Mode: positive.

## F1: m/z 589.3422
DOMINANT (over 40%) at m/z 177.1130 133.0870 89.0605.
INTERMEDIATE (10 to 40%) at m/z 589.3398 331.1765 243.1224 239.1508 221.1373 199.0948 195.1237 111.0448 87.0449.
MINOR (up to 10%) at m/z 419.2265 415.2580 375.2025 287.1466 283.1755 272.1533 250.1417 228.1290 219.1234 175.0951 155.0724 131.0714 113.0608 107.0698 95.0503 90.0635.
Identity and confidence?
Best ion formula, uncertain: C26H53O14+. A better scan would help confirm this. Retention time: 297 s.
Assigned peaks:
- 589.3398 = precursor
- 283.1755 = C12H27O7+
- 243.1224 = C12H19O5+
- 239.1508 = C10H23O6+
- 219.1234 = C10H19O5+
- 195.1237 = C8H19O5+
- 177.1130 = C8H17O4+
- 133.0870 = C6H13O3+
- 131.0714 = C6H11O3+
- 113.0608 = C6H9O2+
- 111.0448 = C6H7O2+
- 107.0698 = C4H11O3+
- 95.0503 = C6H7O+
- 89.0605 = C4H9O2+
- 87.0449 = C4H7O2+

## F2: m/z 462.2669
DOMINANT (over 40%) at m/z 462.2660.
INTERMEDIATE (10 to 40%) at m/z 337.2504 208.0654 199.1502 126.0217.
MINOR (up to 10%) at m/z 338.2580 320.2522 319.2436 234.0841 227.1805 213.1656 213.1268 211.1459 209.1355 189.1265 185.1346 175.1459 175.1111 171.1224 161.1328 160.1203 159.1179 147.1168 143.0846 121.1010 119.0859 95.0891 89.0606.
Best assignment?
Low-mass fragments fit 161.1328 C12H17+, 159.1179 C12H15+, 147.1168 C11H15+, 121.1010 C9H13+, 119.0859 C9H11+, 89.0606 C4H9O2+. No confident formula. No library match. Retention time: 297 s.

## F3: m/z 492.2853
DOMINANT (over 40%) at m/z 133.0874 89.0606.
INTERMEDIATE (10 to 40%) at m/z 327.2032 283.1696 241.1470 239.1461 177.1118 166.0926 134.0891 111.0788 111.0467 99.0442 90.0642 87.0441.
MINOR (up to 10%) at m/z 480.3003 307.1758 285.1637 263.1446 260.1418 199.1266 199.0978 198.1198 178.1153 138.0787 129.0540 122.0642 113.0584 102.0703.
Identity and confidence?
Low-mass fragments fit 89.0606 C4H9O2+, 87.0441 C4H7O2+. No confident formula. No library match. Retention time: 301 s.

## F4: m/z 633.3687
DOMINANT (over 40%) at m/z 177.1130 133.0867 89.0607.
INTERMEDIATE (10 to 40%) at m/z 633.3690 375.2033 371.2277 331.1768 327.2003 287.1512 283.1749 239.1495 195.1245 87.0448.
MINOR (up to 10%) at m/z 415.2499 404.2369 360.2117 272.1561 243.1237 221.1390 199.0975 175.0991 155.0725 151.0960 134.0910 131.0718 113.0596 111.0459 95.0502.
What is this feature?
Low-mass fragments fit 133.0867 C6H13O3+, 95.0502 C6H7O+, 89.0607 C4H9O2+, 87.0448 C4H7O2+. No confident formula. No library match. Retention time: 302 s.

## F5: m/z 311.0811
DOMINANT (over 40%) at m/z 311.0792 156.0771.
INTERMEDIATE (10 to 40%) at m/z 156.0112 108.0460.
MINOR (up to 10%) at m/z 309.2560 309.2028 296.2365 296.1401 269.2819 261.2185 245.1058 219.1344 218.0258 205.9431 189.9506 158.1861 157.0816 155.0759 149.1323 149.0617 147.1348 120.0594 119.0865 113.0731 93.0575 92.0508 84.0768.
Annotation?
Low-mass fragments fit 156.0771 C6H10N3O2+, 119.0865 C9H11+, 92.0508 C6H6N+. No confident formula. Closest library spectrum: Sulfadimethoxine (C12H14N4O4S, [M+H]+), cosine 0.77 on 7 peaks; too weak to name it. Retention time: 302 s.

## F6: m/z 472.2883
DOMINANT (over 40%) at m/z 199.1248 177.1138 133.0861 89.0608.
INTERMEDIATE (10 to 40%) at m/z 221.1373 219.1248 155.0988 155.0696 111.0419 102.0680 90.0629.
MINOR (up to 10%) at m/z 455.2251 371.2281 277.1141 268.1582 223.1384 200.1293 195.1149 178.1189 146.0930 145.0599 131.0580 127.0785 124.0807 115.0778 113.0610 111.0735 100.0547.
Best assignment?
Low-mass fragments fit 146.0930 C5H12N3O2+, 113.0610 C6H9O2+, 89.0608 C4H9O2+. No confident formula. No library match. Retention time: 303 s.

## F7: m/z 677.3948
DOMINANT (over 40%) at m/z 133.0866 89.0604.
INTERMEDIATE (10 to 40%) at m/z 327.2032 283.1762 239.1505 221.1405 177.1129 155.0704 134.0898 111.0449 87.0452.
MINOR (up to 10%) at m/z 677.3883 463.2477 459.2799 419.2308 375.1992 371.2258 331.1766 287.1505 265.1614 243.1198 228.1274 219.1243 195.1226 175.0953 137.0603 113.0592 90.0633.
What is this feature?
Best ion formula, uncertain: C30H61O16+. A better scan would help confirm this. Retention time: 304 s.
Assigned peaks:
- 459.2799 = C20H43O11+
- 331.1766 = C16H27O7+
- 327.2032 = C14H31O8+
- 283.1762 = C12H27O7+
- 239.1505 = C10H23O6+
- 221.1405 = C10H21O5+
- 219.1243 = C10H19O5+
- 195.1226 = C8H19O5+
- 177.1129 = C8H17O4+
- 155.0704 = C8H11O3+
- 137.0603 = C8H9O2+
- 133.0866 = C6H13O3+
- 111.0449 = C6H7O2+
- 89.0604 = C4H9O2+
- 87.0452 = C4H7O2+

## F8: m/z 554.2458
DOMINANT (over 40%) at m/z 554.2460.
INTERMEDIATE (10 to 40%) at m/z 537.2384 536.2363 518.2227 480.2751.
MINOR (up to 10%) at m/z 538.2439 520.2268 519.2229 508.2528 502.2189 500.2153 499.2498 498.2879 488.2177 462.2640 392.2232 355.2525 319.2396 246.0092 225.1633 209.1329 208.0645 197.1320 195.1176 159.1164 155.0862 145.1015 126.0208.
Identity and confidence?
Precursor loses H2O to 536.2363, 3 H2O to 500.2153. Low-mass fragments fit 155.0862 C12H11+, 145.1015 C11H13+. No confident formula. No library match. Retention time: 305 s.

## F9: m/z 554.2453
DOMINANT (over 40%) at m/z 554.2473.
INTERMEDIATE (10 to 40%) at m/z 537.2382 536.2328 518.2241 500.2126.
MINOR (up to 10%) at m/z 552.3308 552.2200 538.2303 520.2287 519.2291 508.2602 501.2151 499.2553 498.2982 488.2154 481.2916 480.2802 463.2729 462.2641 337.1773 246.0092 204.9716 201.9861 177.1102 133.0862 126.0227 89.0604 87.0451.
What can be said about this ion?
Low-mass fragments fit 89.0604 C4H9O2+, 87.0451 C4H7O2+. No confident formula. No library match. Retention time: 310 s.

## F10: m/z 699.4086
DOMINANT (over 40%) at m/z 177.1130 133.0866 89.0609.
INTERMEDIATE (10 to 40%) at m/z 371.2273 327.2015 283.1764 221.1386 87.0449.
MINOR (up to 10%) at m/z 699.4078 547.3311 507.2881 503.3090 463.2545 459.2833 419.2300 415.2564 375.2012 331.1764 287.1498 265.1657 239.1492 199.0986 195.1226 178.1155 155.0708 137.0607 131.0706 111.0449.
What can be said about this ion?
Low-mass fragments fit 133.0866 C6H13O3+, 89.0609 C4H9O2+, 87.0449 C4H7O2+. No confident formula. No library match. Retention time: 313 s.

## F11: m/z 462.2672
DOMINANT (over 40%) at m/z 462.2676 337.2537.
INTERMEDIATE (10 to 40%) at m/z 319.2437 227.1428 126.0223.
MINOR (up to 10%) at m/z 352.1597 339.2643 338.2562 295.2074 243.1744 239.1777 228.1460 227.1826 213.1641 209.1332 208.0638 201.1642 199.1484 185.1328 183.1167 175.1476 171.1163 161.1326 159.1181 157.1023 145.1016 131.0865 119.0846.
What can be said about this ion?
Best ion formula, uncertain: C26H40NO4S+. Retention time: 325 s.
Assigned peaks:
- 462.2676 = precursor
- 352.1597 = C18H26NO4S+ loss of C8H14
- 337.2537 = C24H33O+ loss of C2H7NO3S
- 319.2437 = C24H31+ loss of C2H9NO4S
- 295.2074 = C21H27O+ loss of C5H13NO3S
- 243.1744 = C17H23O+
- 227.1826 = C14H27S+
- 227.1428 = C16H19O+
- 213.1641 = C16H21+
- 209.1332 = C16H17+
- 208.0638 = C7H14NO4S+
- 201.1642 = C15H21+
- 199.1484 = C15H19+
- 185.1328 = C14H17+
- 183.1167 = C14H15+
- 161.1326 = C12H17+
- 159.1181 = C12H15+
- 157.1023 = C12H13+
- 145.1016 = C11H13+
- 131.0865 = C10H11+
- 126.0223 = C2H8NO3S+

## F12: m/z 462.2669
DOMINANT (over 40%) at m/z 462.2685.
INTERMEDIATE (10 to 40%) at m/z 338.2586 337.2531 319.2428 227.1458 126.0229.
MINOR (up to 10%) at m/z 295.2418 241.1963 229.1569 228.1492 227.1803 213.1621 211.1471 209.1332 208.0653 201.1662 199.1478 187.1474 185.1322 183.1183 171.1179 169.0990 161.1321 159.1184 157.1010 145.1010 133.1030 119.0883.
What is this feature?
Ion formula C26H40NO4S+; adduct and structure open. A better scan would help confirm this. Retention time: 327 s.
Assigned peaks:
- 462.2685 = precursor
- 337.2531 = C24H33O+ loss of C2H7NO3S
- 319.2428 = C24H31+ loss of C2H9NO4S
- 295.2418 = C22H31+ loss of C4H9NO4S
- 241.1963 = C18H25+
- 227.1803 = C17H23+
- 209.1332 = C16H17+
- 208.0653 = C7H14NO4S+
- 183.1183 = C14H15+
- 171.1179 = C13H15+
- 159.1184 = C12H15+
- 157.1010 = C12H13+
- 145.1010 = C11H13+
- 126.0229 = C2H8NO3S+

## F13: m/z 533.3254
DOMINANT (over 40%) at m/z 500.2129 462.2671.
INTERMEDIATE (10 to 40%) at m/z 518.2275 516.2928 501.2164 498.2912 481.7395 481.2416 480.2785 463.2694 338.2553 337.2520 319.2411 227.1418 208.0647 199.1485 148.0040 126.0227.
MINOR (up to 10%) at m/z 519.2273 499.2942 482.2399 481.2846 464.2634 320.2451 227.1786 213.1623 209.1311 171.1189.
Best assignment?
Likely Taurocholic acid, CC(CCC(=O)NCCS(=O)(=O)O)C1CCC2C3C(O)CC4CC(O)CCC4(C)C3CC(O)C12C or a close isomer (C26H45NO7S, [M+NH4]+). Likely class: Steroids and steroid derivatives. Retention time: 337 s.
Assigned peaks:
- 498.2912 = C26H44NO6S+ loss of H2O + NH3
- 480.2785 = C26H42NO5S+ loss of 2 H2O + NH3
- 337.2520 = C16H37N2O3S+ loss of C10H12O4
- 320.2451 = C16H34NO5+
- 208.0647 = C7H14NO4S+
- 199.1485 = C15H19+
- 126.0227 = C2H8NO3S+
Ranked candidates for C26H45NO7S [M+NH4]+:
- Taurocholic acid, CC(CCC(=O)NCCS(=O)(=O)O)C1CCC2C3C(O)CC4CC(O)CCC4(C)C3CC(O)C12C: 42%
- CC(CCC(=O)NCCS(=O)(=O)O)C1CCC2C3(O)CCC4CC(O)CCC4(C)C3CC(O)C12C: 9%
- CC(CCC(=O)NCCS(=O)(=O)O)C1CCC2C3C(O)CC4CC(O)CCC4(C)C3(O)CCC12C: 5%
- CC1CC(O)CC2CC(O)C3C(CC(O)C4(C)C(C(C)CCC(=O)NCCS(=O)(=O)O)CCC34)C12: 5%
- CC(CCC(=O)NCCS(=O)(=O)O)C1C(O)CC2C3C(O)CC4CC(O)CCC4(C)C3CCC21C: 4%
- none of these: 35%

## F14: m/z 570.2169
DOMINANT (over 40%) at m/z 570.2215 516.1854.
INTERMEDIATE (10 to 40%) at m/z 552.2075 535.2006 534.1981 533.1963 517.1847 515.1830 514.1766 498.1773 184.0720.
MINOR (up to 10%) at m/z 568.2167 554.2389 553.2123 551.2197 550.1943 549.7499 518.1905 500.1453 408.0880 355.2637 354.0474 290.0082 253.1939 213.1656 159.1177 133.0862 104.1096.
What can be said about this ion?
Precursor loses H2O to 552.2075, 2 H2O to 534.1981, 3 H2O to 516.1854. Low-mass fragments fit 159.1177 C12H15+. No confident formula. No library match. Retention time: 338 s.

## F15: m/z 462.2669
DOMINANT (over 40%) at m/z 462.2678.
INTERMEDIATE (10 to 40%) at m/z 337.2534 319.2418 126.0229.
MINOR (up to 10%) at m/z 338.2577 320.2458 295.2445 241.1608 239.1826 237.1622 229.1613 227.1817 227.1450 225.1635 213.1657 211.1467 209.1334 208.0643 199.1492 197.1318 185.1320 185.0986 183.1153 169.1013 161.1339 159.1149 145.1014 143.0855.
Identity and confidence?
Ion formula C26H40NO4S+; adduct and structure open. A better scan would help confirm this. Retention time: 339 s.
Assigned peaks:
- 462.2678 = precursor
- 337.2534 = C24H33O+ loss of C2H7NO3S
- 319.2418 = C24H31+ loss of C2H9NO4S
- 295.2445 = C22H31+ loss of C4H9NO4S
- 241.1608 = C17H21O+
- 239.1826 = C15H27S+
- 227.1450 = C16H19O+
- 225.1635 = C17H21+
- 213.1657 = C16H21+
- 209.1334 = C16H17+
- 208.0643 = C7H14NO4S+
- 199.1492 = C15H19+
- 169.1013 = C13H13+
- 161.1339 = C12H17+
- 145.1014 = C11H13+
- 143.0855 = C11H11+
- 126.0229 = C2H8NO3S+

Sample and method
Sample origin: Mus musculus
Instrument: maXis 4G
Study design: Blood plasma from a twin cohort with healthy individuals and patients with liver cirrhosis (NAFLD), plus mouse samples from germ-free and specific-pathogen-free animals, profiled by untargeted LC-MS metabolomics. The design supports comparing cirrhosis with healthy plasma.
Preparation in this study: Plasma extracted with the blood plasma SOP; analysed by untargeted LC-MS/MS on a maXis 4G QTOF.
Sample metadata: group: germ-free mouse
Project: Nobel twin study blood plasma
